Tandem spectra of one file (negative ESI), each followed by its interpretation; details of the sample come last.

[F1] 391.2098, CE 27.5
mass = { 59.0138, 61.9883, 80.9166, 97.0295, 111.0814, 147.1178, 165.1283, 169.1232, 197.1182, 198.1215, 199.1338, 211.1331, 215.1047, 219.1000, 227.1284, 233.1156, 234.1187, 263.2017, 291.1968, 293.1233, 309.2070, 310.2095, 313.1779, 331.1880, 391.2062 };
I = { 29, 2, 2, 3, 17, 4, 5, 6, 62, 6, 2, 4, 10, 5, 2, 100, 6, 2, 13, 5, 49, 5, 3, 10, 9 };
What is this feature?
Low-mass fragments fit 111.0814 C7H11O-, 59.0138 C2H3O2-.

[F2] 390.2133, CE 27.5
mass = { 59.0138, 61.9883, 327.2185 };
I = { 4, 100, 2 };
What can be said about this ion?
Ion formula probably C18H32NO8-.

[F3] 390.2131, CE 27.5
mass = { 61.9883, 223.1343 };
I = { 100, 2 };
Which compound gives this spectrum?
Ion formula probably C18H32NO8-.

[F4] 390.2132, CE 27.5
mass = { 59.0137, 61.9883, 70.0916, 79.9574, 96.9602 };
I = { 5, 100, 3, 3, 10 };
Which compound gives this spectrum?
Formula candidates: C18H32NO8-, score 0.75.

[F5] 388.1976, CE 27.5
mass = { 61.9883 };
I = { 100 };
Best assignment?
Ion formula probably C18H30NO8-.

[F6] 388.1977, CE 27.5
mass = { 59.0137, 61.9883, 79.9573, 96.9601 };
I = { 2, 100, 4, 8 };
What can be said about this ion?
Ion formula probably C18H30NO8-.

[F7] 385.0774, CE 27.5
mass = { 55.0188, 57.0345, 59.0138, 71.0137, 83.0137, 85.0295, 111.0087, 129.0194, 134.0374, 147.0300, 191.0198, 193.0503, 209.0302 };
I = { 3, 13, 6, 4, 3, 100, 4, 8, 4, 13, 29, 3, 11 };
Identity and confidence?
[M-H]- of C16H18O11, probably O-Feruloylgalactaric acid, COc1cc(C=CC(=O)OC(C(=O)O)C(O)C(O)C(O)C(=O)O)ccc1O. Likely class: Organooxygen compounds.
Annotated peaks: 57.0345 C3H5O- | 59.0138 C2H3O2- acetate or sugar cross-ring ion | 85.0295 C4H5O2- | 129.0194 C5H5O4- | 147.0300 C5H7O5- | 191.0198 C6H7O7- | 209.0302 C6H9O8-
Ranked candidates for C16H18O11 [M-H]-: O-Feruloylgalactaric acid, COc1cc(C=CC(=O)OC(C(=O)O)C(O)C(O)C(O)C(=O)O)ccc1O: 0.82 | something else: 0.18

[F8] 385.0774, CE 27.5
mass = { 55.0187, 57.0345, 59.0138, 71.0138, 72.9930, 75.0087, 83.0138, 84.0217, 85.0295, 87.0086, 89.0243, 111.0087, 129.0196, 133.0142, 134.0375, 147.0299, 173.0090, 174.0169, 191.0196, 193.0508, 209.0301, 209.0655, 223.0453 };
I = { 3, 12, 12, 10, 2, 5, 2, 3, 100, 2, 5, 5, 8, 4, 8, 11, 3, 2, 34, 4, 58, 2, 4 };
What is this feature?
[M-H]- of C16H18O11, probably O-Feruloylgalactaric acid, COc1cc(C=CC(=O)OC(C(=O)O)C(O)C(O)C(O)C(=O)O)ccc1O.
Annotated peaks: 57.0345 C3H5O- | 59.0138 C2H3O2- acetate or sugar cross-ring ion | 71.0138 C3H3O2- | 75.0087 C2H3O3- | 85.0295 C4H5O2- | 89.0243 C3H5O3- | 111.0087 C5H3O3- | 129.0196 C5H5O4- | 147.0299 C5H7O5- | 191.0196 C6H7O7- | 209.0301 C6H9O8-
Ranked candidates for C16H18O11 [M-H]-: O-Feruloylgalactaric acid, COc1cc(C=CC(=O)OC(C(=O)O)C(O)C(O)C(O)C(=O)O)ccc1O: 0.82 | something else: 0.18

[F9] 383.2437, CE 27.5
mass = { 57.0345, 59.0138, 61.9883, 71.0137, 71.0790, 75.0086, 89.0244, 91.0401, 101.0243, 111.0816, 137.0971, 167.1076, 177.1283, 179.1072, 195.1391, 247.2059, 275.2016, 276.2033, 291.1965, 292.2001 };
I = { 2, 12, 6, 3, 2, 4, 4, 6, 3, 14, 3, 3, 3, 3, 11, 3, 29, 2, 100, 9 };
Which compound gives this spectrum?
Tentatively the lipid MG 18:3;O2 (C21H36O6, [M-H]-).
Annotated peaks: 59.0138 C2H3O2- | 75.0086 C2H3O3- | 91.0401 C3H7O3- | 111.0816 C7H11O- | 195.1391 C12H19O2- | 275.2016 C18H27O2- | 291.1965 C18H27O3- loss of C3H8O3

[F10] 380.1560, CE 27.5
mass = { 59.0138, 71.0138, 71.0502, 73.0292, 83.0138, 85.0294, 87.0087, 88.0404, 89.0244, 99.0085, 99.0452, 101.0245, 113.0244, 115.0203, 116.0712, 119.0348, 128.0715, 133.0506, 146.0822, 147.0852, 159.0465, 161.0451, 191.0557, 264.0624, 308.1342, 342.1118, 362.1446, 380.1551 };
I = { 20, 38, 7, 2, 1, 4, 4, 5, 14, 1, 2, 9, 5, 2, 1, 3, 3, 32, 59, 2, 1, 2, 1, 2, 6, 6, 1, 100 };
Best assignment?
Tentatively CC(C)(COC1OC(CO)C(O)C(O)C1O)C(O)C(=O)NCCC(=O)O or a related isomer (C15H27NO10, [M-H]-).
Annotated peaks: 59.0138 C2H3O2- | 71.0138 C3H3O2- | 71.0502 C4H7O- | 85.0294 C4H5O2- | 87.0087 C3H3O3- | 88.0404 C3H6NO2- | 89.0244 C3H5O3- | 101.0245 C4H5O3- | 113.0244 C5H5O3- | 119.0348 C4H7O4- | 128.0715 C6H10NO2- | 133.0506 C5H9O4- | 146.0822 C6H12NO3- | 380.1551 precursor
Ranked candidates for C15H27NO10 [M-H]-: CC(C)(COC1OC(CO)C(O)C(O)C1O)C(O)C(=O)NCCC(=O)O: 0.68 | something else: 0.32

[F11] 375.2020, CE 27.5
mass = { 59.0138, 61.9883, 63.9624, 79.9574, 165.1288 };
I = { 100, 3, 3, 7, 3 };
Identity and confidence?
Ion formula probably C18H31O8-.
Annotated peaks: 59.0138 C2H3O2-

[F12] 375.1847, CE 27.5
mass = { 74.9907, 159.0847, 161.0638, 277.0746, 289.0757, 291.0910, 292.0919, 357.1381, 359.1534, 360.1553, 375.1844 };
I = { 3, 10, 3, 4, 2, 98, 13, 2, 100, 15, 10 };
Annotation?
Formula candidates: C20H28N2O3P-, score 0.35; C21H28ClN2O2-, score 0.14.

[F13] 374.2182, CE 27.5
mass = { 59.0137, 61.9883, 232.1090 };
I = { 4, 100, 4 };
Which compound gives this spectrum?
Formula candidates: C18H32NO7-, score 0.82.

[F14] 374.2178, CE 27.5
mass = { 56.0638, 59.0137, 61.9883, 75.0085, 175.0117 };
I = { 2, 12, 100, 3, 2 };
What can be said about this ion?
Ion formula probably C18H32NO7-.
Annotated peaks: 59.0137 C2H3O2-

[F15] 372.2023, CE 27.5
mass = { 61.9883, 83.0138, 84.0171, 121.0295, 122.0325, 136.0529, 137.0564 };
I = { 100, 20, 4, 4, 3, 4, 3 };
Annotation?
Low-mass fragments fit 83.0138 C4H3O2-. Formula candidates: C18H30NO7-, score 0.74.

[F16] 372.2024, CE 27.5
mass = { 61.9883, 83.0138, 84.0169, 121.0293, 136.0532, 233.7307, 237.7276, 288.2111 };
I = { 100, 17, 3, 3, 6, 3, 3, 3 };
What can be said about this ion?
Low-mass fragments fit 83.0138 C4H3O2-. Formula candidates: C18H30NO7-, score 0.75.

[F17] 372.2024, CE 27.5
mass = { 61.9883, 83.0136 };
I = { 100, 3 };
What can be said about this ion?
Formula candidates: C18H30NO7-, score 0.76.

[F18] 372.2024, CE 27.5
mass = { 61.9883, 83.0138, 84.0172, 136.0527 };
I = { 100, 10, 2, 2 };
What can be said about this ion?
Low-mass fragments fit 83.0138 C4H3O2-. Formula candidates: C18H30NO7-, score 0.83.

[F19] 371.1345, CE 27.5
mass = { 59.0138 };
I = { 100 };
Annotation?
Likely formula C17H24O9 ([M-H]-, ion C17H23O9-).
Annotated peaks: 59.0138 C2H3O2-

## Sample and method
Organism listed for the study: Robinia pseudoacacia
Mass spectrometer: Q Exactive
Project: Reference metabolome of Robinia pseudoacacia, several tissues, redundant spectra removed
